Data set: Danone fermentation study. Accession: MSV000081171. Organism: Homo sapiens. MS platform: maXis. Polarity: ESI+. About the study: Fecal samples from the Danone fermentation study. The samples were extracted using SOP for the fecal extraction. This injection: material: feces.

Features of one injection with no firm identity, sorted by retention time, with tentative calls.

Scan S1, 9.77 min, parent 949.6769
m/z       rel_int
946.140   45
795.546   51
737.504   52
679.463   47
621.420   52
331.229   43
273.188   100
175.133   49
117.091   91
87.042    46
Small ions: 117.091 C6H13O2+. No confident formula. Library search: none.

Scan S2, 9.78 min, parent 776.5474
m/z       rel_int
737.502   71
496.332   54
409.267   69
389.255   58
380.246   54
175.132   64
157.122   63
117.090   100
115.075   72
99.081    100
Small ions: 157.122 C9H17O2+, 115.075 C6H11O2+, 99.081 C6H11O+. No confident formula. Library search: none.

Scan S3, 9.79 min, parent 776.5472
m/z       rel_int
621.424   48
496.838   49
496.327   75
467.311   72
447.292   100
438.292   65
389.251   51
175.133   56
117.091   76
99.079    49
Small ions: 117.091 C6H13O2+. No confident formula. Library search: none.

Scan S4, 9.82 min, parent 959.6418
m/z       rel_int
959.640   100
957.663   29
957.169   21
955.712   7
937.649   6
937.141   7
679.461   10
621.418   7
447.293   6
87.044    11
Small ions: 87.044 C4H7O2+. No confident formula. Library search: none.

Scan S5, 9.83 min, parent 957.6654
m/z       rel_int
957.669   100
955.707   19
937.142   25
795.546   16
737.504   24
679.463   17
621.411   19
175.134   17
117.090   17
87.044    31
Small ions: 87.044 C4H7O2+. No confident formula. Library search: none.

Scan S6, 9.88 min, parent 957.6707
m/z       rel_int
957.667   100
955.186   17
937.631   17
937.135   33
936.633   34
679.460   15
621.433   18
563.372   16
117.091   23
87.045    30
Small ions: 117.091 C6H13O2+, 87.045 C4H7O2+. No confident formula. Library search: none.

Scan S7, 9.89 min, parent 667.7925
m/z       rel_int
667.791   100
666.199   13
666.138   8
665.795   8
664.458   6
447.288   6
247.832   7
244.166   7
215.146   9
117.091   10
Likely inorganic or metal-containing ion. A better scan would help confirm this. Estimated probability 0.75.

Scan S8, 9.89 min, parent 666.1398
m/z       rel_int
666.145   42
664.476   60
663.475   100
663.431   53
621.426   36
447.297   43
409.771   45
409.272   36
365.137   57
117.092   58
Likely inorganic or metal-containing ion. A better scan would help confirm this. Estimated probability 0.75.

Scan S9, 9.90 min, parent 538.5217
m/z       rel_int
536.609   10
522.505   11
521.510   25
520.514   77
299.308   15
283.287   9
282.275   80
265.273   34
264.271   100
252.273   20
Composition C34H68NO3+; not identified further. A better scan would help confirm this.

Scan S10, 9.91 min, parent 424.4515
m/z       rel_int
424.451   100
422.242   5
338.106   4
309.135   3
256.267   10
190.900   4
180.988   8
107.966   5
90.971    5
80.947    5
Ion formula probably C28H58NO+. A better scan would help confirm this.

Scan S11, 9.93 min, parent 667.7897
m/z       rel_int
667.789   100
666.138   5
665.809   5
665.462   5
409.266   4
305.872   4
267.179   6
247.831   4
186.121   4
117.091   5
Likely inorganic or metal-containing ion. A better scan would help confirm this. Estimated probability 0.78.

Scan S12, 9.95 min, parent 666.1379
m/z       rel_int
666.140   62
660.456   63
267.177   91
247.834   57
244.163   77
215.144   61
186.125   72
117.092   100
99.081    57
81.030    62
Likely inorganic or metal-containing ion. A better scan would help confirm this. Estimated probability 0.74.

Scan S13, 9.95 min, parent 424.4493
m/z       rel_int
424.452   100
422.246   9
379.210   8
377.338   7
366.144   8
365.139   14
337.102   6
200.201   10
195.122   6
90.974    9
Ion formula probably C28H58NO+. A better scan would help confirm this.

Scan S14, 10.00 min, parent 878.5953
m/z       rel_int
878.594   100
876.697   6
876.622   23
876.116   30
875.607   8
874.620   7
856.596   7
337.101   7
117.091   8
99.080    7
Small ions: 99.080 C6H11O+. No confident formula. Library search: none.

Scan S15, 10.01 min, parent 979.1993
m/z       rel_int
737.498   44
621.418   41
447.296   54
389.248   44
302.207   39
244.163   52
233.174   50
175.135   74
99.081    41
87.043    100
Small ions: 99.081 C6H11O+. No confident formula. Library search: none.
